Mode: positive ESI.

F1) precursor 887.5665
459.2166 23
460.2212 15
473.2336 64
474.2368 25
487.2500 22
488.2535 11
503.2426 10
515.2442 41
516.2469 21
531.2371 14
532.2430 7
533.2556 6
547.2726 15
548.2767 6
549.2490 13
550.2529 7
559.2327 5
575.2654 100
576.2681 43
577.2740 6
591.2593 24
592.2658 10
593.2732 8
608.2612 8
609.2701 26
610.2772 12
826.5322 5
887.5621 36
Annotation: Ion formula probably C55H75N4O6+. It comes off at 6.2 min.
Peaks:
  460.2212 = C27H30N3O4+
  516.2469 = C30H34N3O5+
  532.2430 = C30H34N3O6+
  533.2556 = C33H33N4O3+
  547.2726 = C34H35N4O3+
  549.2490 = C33H33N4O4+
  559.2327 = C34H31N4O4+
  575.2654 = C35H35N4O4+
  591.2593 = C35H35N4O5+
  592.2658 = C35H36N4O5+•
  593.2732 = C35H37N4O5+
  609.2701 = C35H37N4O6+
  610.2772 = C35H38N4O6+•
  887.5621 = C55H75N4O6+ (precursor)

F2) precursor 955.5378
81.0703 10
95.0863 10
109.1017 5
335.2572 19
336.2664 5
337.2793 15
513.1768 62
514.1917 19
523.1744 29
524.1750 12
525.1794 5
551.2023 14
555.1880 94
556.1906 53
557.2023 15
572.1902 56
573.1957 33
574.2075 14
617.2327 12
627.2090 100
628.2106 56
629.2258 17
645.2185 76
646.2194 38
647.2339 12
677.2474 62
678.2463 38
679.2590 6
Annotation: Small ions: 95.0863 C7H11+, 81.0703 C6H9+. Formula: undetermined. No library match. It comes off at 6.2 min.

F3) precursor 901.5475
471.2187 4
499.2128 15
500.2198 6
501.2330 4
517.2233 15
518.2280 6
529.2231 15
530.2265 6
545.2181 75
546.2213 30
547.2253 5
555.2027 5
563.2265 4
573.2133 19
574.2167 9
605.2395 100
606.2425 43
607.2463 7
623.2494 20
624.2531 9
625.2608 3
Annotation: Ion C55H73N4O7+, likely [M+H]+ of C55H72N4O7; structure open. Class: Tetrapyrroles and derivatives. It comes off at 6.2 min.
Structure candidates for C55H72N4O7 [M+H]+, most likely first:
  C=Cc1c(C)c2cc3nc(c4c5[nH]c(cc6nc(cc1[nH]2)C(C=O)=C6CC)c(C)c5C(=O)C4(O)C(=O)OC)C(CCC(=O)OCC=C(C)CCCC(C)CCCC(C)CCCC(C)C)C3C 30%
  something else 70%
Peaks:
  501.2330 = C25H33N4O7+
  545.2181 = C33H29N4O4+
  573.2133 = C34H29N4O5+
  605.2395 = C35H33N4O6+
  623.2494 = C35H35N4O7+

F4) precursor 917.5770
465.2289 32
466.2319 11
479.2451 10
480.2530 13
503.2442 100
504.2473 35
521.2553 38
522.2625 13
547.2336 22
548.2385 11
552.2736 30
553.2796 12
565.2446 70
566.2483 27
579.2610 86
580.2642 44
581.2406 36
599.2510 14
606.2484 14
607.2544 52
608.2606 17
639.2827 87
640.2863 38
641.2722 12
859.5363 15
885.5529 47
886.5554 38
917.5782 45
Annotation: Ion formula probably C56H77N4O7+. It comes off at 6.2 min.
Structure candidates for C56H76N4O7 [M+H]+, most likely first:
  C=Cc1c(C)c2cc3nc(c4c5nc(cc6[nH]c(cc1[nH]2)c(C)c6CC)C(C)=C5C(=O)OC4(OC)C(=O)OC)C(CCC(=O)OCC=C(C)CCCC(C)CCCC(C)CCCC(C)C)C3C 26%
  C=Cc1c2[nH]c(c1C)C=C1N=C(C(=C(O)C(=O)OC)C3=NC(=CC4=NC(=C2)C(C)=C4CC)C(C)=C3C(=O)OC)C(CCC(=O)OCC=C(C)CCCC(C)CCCC(C)CCCC(C)C)C1C 4%
  something else 70%
Peaks:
  480.2530 = C32H34NO3+
  547.2336 = C33H31N4O4+
  565.2446 = C33H33N4O5+
  579.2610 = C34H35N4O5+
  581.2406 = C33H33N4O6+
  599.2510 = C33H35N4O7+
  606.2484 = C37H36NO7+
  607.2544 = C35H35N4O6+
  639.2827 = C36H39N4O7+
  859.5363 = C53H71N4O6+ (C3H6O lost)
  885.5529 = C55H73N4O6+ (CH4O lost)
  886.5554 = C55H74N4O6+•
  917.5782 = C56H77N4O7+ (precursor)

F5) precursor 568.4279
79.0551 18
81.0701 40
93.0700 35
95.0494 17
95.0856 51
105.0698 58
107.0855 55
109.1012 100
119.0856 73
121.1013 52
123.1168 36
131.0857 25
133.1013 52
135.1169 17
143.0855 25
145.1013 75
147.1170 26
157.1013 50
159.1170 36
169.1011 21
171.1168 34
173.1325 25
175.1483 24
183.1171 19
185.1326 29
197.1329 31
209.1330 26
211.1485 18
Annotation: Small ions: 173.1325 C13H17+, 171.1168 C13H15+, 169.1011 C13H13+, 159.1170 C12H15+, 157.1013 C12H13+, 147.1170 C11H15+, 145.1013 C11H13+, 143.0855 C11H11+, 135.1169 C10H15+, 133.1013 C10H13+, 131.0857 C10H11+, 123.1168 C9H15+, 121.1013 C9H13+, 119.0856 C9H11+, 109.1012 C8H13+, 107.0855 C8H11+, 105.0698 C8H9+, 95.0856 C7H11+, 95.0494 C6H7O+, 93.0700 C7H9+, 81.0701 C6H9+, 79.0551 C6H7+. Formula candidates: C36H59NO2P+ 0.11. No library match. It comes off at 6.2 min.

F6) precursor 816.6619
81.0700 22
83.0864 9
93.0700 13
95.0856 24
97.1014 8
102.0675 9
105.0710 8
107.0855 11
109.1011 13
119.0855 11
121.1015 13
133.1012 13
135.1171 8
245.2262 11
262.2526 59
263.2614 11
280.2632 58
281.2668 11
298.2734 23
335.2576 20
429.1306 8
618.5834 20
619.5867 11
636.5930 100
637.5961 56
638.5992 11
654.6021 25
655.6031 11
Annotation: Ion C46H90NO10+, likely [M+H]+ of C46H89NO10; structure open. This scan alone may not settle the call. It comes off at 6.3 min.
Peaks:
  81.0700 = C6H9+
  83.0864 = C6H11+
  93.0700 = C7H9+
  95.0856 = C7H11+
  97.1014 = C7H13+
  107.0855 = C8H11+
  109.1011 = C8H13+
  119.0855 = C9H11+
  121.1015 = C9H13+
  133.1012 = C10H13+
  135.1171 = C10H15+
  245.2262 = C18H29+
  262.2526 = C18H32N+
  280.2632 = C18H34NO+
  298.2734 = C18H36NO2+
  335.2576 = C21H35O3+
  618.5834 = C40H76NO3+
  636.5930 = C40H78NO4+
  637.5961 = C44H77O2+
  654.6021 = C40H80NO5+

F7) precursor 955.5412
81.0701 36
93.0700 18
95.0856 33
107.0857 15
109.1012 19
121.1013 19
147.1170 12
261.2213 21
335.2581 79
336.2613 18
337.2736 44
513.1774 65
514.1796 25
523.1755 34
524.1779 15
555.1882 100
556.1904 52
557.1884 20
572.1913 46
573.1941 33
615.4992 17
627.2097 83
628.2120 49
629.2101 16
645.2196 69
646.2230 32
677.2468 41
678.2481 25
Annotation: Small ions: 147.1170 C11H15+, 121.1013 C9H13+, 109.1012 C8H13+, 107.0857 C8H11+, 95.0856 C7H11+, 93.0700 C7H9+, 81.0701 C6H9+. Formula: undetermined. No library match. It comes off at 6.3 min.

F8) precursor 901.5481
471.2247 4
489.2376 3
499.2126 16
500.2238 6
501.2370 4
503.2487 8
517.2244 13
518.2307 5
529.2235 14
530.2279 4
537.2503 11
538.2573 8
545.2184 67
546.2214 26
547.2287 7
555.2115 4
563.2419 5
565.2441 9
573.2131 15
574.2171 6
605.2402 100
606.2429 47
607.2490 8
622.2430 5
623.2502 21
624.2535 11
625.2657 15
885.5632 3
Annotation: Ion C55H73N4O7+, likely [M+H]+ of C55H72N4O7; structure open. It comes off at 6.3 min.
Structure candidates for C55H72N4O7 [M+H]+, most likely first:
  C=Cc1c(C)c2cc3nc(c4c5[nH]c(cc6nc(cc1[nH]2)C(C=O)=C6CC)c(C)c5C(=O)C4(O)C(=O)OC)C(CCC(=O)OCC=C(C)CCCC(C)CCCC(C)CCCC(C)C)C3C 30%
  something else 70%
Peaks:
  500.2238 = C34H30NO3+
  503.2487 = C25H35N4O7+
  537.2503 = C32H33N4O4+
  545.2184 = C33H29N4O4+
  563.2419 = C36H35O6+
  565.2441 = C33H33N4O5+
  573.2131 = C34H29N4O5+
  605.2402 = C35H33N4O6+
  623.2502 = C35H35N4O7+
  625.2657 = C35H37N4O7+

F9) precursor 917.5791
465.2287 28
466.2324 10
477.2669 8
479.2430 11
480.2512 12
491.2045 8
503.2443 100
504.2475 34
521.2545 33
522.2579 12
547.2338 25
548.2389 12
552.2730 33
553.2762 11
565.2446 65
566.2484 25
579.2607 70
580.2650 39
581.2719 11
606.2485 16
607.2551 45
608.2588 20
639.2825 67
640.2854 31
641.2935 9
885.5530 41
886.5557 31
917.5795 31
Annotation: Ion formula probably C56H77N4O7+. It comes off at 6.3 min.
Structure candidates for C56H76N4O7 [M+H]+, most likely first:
  C=Cc1c(C)c2cc3nc(c4c5nc(cc6[nH]c(cc1[nH]2)c(C)c6CC)C(C)=C5C(=O)OC4(OC)C(=O)OC)C(CCC(=O)OCC=C(C)CCCC(C)CCCC(C)CCCC(C)C)C3C 26%
  C=Cc1c2[nH]c(c1C)C=C1N=C(C(=C(O)C(=O)OC)C3=NC(=CC4=NC(=C2)C(C)=C4CC)C(C)=C3C(=O)OC)C(CCC(=O)OCC=C(C)CCCC(C)CCCC(C)CCCC(C)C)C1C 4%
  something else 70%
Peaks:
  477.2669 = C31H33N4O+
  491.2045 = C29H31O7+
  547.2338 = C33H31N4O4+
  565.2446 = C33H33N4O5+
  579.2607 = C34H35N4O5+
  580.2650 = C34H36N4O5+•
  606.2485 = C37H36NO7+
  607.2551 = C35H35N4O6+
  639.2825 = C36H39N4O7+
  641.2935 = C36H41N4O7+
  885.5530 = C55H73N4O6+ (CH4O lost)
  886.5557 = C55H74N4O6+•
  917.5795 = C56H77N4O7+ (precursor)

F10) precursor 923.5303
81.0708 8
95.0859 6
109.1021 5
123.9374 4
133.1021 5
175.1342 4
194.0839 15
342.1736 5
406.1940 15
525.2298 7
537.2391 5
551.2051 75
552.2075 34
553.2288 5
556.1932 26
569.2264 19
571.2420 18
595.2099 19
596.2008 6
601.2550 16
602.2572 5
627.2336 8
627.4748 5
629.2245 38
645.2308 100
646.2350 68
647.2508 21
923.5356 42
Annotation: Ion C55H72N4NaO7+, likely [M+Na]+ of C55H72N4O7; structure open. Another ion of the same compound would help confirm this. It comes off at 6.3 min.
Peaks:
  81.0708 = C6H9+
  95.0859 = C7H11+
  109.1021 = C8H13+
  133.1021 = C10H13+
  194.0839 = C13H10N2+•
  553.2288 = C31H34N2NaO6+
  595.2099 = C37H32NaO6+
  601.2550 = C37H38NaO6+
  627.2336 = C38H36NaO7+
  629.2245 = C36H34N2NaO7+
  923.5356 = C55H72N4NaO7+ (precursor)

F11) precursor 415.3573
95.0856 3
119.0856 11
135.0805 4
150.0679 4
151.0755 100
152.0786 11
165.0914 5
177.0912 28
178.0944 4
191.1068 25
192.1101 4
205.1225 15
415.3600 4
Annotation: Ion formula probably C28H47O2+. It comes off at 6.3 min.
Structure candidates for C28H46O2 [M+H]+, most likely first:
  CC(C)=CCCC(C)CCCC(C)CCCC1(C)CCc2cc(O)c(C)c(C)c2O1 28%
  CC(C)=CCCC(C)CCCC(C)CCCC1(C)CCc2c(C)c(O)cc(C)c2O1 13%
  something else 59%
Peaks:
  119.0856 = C9H11+
  151.0755 = C9H11O2+
  165.0914 = C10H13O2+
  177.0912 = C11H13O2+
  191.1068 = C12H15O2+
  205.1225 = C13H17O2+
  415.3600 = C28H47O2+ (precursor)

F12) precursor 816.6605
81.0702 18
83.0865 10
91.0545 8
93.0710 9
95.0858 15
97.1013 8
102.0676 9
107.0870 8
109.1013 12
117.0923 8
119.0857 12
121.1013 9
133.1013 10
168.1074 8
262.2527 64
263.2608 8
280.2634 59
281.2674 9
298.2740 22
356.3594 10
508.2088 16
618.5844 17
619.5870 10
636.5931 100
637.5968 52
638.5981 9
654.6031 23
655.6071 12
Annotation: Ion C46H90NO10+, likely [M+H]+ of C46H89NO10; structure open. It comes off at 6.4 min.
Peaks:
  81.0702 = C6H9+
  83.0865 = C6H11+
  91.0545 = C7H7+
  95.0858 = C7H11+
  97.1013 = C7H13+
  109.1013 = C8H13+
  119.0857 = C9H11+
  121.1013 = C9H13+
  133.1013 = C10H13+
  262.2527 = C18H32N+
  280.2634 = C18H34NO+
  298.2740 = C18H36NO2+
  618.5844 = C40H76NO3+
  636.5931 = C40H78NO4+
  654.6031 = C40H80NO5+

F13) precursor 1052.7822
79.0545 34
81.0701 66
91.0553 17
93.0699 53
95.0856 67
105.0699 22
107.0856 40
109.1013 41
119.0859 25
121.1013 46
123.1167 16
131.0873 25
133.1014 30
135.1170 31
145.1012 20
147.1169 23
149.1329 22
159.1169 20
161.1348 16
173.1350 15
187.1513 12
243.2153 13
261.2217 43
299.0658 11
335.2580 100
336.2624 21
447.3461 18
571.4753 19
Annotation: Small ions: 159.1169 C12H15+, 149.1329 C11H17+, 147.1169 C11H15+, 145.1012 C11H13+, 135.1170 C10H15+, 133.1014 C10H13+, 123.1167 C9H15+, 121.1013 C9H13+, 119.0859 C9H11+, 109.1013 C8H13+, 107.0856 C8H11+, 105.0699 C8H9+, 95.0856 C7H11+, 93.0699 C7H9+, 91.0553 C7H7+, 81.0701 C6H9+, 79.0545 C6H7+. Formula: undetermined. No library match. It comes off at 6.4 min.

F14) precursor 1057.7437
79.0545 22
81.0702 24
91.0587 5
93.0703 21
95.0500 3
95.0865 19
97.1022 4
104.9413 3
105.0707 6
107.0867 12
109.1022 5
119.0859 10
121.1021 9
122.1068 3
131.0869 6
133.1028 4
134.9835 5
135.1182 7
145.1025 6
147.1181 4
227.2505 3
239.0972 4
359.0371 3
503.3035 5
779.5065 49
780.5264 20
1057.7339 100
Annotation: Small ions: 121.1021 C9H13+, 119.0859 C9H11+, 109.1022 C8H13+, 105.0707 C8H9+, 97.1022 C7H13+, 95.0865 C7H11+, 95.0500 C6H7O+, 93.0703 C7H9+, 81.0702 C6H9+, 79.0545 C6H7+. Formula: undetermined. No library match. It comes off at 6.4 min.

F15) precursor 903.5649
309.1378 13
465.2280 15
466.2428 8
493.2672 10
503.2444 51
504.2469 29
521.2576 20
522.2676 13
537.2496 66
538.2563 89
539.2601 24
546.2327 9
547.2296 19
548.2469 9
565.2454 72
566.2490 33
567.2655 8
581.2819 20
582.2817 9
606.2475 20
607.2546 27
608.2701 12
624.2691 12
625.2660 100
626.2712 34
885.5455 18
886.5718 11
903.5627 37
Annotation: Tentatively C=Cc1c(C)c2cc3nc(c4c5nc(cc6[nH]c(cc1[nH]2)c(C)c6CC)C(C)=C5C(=O)OC4(O)C(=O)OC)C(CCC(=O)OCC=C(C)CCCC(C)CCCC(C)CCCC(C)C)C3C or a related isomer (C55H74N4O7, [M+H]+). It comes off at 6.4 min.
Structure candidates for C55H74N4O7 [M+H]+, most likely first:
  C=Cc1c(C)c2cc3nc(c4c5nc(cc6[nH]c(cc1[nH]2)c(C)c6CC)C(C)=C5C(=O)OC4(O)C(=O)OC)C(CCC(=O)OCC=C(C)CCCC(C)CCCC(C)CCCC(C)C)C3C 59%
  something else 41%
Peaks:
  309.1378 = C22H17N2+
  504.2469 = C29H34N3O5+
  521.2576 = C32H33N4O3+
  522.2676 = C37H34N2O+•
  537.2496 = C32H33N4O4+
  547.2296 = C30H33N3O7+•
  565.2454 = C33H33N4O5+
  606.2475 = C37H36NO7+
  607.2546 = C35H35N4O6+
  624.2691 = C36H38N3O7+
  625.2660 = C35H37N4O7+
  903.5627 = C55H75N4O7+ (precursor)

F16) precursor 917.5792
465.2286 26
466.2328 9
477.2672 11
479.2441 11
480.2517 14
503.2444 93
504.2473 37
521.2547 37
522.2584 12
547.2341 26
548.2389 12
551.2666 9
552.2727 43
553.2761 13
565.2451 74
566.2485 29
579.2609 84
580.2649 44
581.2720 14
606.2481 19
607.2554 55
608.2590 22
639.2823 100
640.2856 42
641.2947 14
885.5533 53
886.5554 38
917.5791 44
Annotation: Ion formula probably C56H77N4O7+. It comes off at 6.4 min.
Structure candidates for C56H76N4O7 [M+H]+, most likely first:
  C=Cc1c(C)c2cc3nc(c4c5nc(cc6[nH]c(cc1[nH]2)c(C)c6CC)C(C)=C5C(=O)OC4(OC)C(=O)OC)C(CCC(=O)OCC=C(C)CCCC(C)CCCC(C)CCCC(C)C)C3C 26%
  C=Cc1c2[nH]c(c1C)C=C1N=C(C(=C(O)C(=O)OC)C3=NC(=CC4=NC(=C2)C(C)=C4CC)C(C)=C3C(=O)OC)C(CCC(=O)OCC=C(C)CCCC(C)CCCC(C)CCCC(C)C)C1C 4%
  something else 70%
Peaks:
  477.2672 = C31H33N4O+
  547.2341 = C33H31N4O4+
  551.2666 = C33H35N4O4+
  565.2451 = C33H33N4O5+
  579.2609 = C34H35N4O5+
  580.2649 = C34H36N4O5+•
  606.2481 = C37H36NO7+
  607.2554 = C35H35N4O6+
  639.2823 = C36H39N4O7+
  641.2947 = C36H41N4O7+
  885.5533 = C55H73N4O6+ (CH4O lost)
  886.5554 = C55H74N4O6+•
  917.5791 = C56H77N4O7+ (precursor)

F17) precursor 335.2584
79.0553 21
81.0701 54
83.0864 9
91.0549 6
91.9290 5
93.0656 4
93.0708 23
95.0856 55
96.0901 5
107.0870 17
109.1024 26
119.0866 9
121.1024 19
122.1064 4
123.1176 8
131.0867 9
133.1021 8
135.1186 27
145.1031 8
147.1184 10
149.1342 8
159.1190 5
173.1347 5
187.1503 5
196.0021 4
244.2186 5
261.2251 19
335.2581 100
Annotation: Tentatively the lipid MG 18:3 (C21H36O4, [M+H-H2O]+). It comes off at 6.5 min.
Peaks:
  79.0553 = C6H7+
  81.0701 = C6H9+
  83.0864 = C6H11+
  91.0549 = C7H7+
  93.0708 = C7H9+
  95.0856 = C7H11+
  119.0866 = C9H11+
  123.1176 = C9H15+
  133.1021 = C10H13+
  335.2581 = C21H35O3+ (precursor)

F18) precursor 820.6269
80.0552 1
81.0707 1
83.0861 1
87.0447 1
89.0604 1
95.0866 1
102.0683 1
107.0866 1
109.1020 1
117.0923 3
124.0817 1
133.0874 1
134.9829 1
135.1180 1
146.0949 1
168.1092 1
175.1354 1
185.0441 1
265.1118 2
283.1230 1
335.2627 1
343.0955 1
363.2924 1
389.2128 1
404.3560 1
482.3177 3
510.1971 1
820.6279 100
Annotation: Small ions: 109.1020 C8H13+, 107.0866 C8H11+, 95.0866 C7H11+, 89.0604 C4H9O2+, 87.0447 C4H7O2+, 83.0861 C6H11+, 81.0707 C6H9+. Formula: undetermined. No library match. It comes off at 6.5 min.

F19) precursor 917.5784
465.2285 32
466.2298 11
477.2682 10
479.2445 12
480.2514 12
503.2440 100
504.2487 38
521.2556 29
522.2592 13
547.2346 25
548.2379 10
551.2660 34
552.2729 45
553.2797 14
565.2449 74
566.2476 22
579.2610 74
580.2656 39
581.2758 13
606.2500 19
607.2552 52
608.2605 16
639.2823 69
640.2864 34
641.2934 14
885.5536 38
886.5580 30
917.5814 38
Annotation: Ion formula probably C56H77N4O7+. It comes off at 6.5 min.
Structure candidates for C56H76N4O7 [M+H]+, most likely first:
  C=Cc1c(C)c2cc3nc(c4c5nc(cc6[nH]c(cc1[nH]2)c(C)c6CC)C(C)=C5C(=O)OC4(OC)C(=O)OC)C(CCC(=O)OCC=C(C)CCCC(C)CCCC(C)CCCC(C)C)C3C 27%
  C=Cc1c2[nH]c(c1C)C=C1N=C(C(=C(O)C(=O)OC)C3=NC(=CC4=NC(=C2)C(C)=C4CC)C(C)=C3C(=O)OC)C(CCC(=O)OCC=C(C)CCCC(C)CCCC(C)CCCC(C)C)C1C 4%
  something else 69%
Peaks:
  477.2682 = C24H37N4O6+
  547.2346 = C33H31N4O4+
  551.2660 = C33H35N4O4+
  553.2797 = C33H37N4O4+
  565.2449 = C33H33N4O5+
  579.2610 = C34H35N4O5+
  580.2656 = C34H36N4O5+•
  581.2758 = C34H37N4O5+
  606.2500 = C37H36NO7+
  607.2552 = C35H35N4O6+
  639.2823 = C36H39N4O7+
  640.2864 = C36H40N4O7+•
  641.2934 = C36H41N4O7+
  885.5536 = C55H73N4O6+ (CH4O lost)
  886.5580 = C55H74N4O6+•
  917.5814 = C56H77N4O7+ (precursor)

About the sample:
Source: Zea mays with Bacillus subtilis
MS platform: Q-Exactive
Study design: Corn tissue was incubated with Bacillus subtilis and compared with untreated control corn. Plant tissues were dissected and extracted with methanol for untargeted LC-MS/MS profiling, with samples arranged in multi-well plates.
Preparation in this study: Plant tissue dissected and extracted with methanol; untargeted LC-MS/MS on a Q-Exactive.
Treatment: Bacillus subtilis inoculation
Material: corn plant tissue
Extract: methanol
Project: Corn-Bacillus Interaction V
Tags: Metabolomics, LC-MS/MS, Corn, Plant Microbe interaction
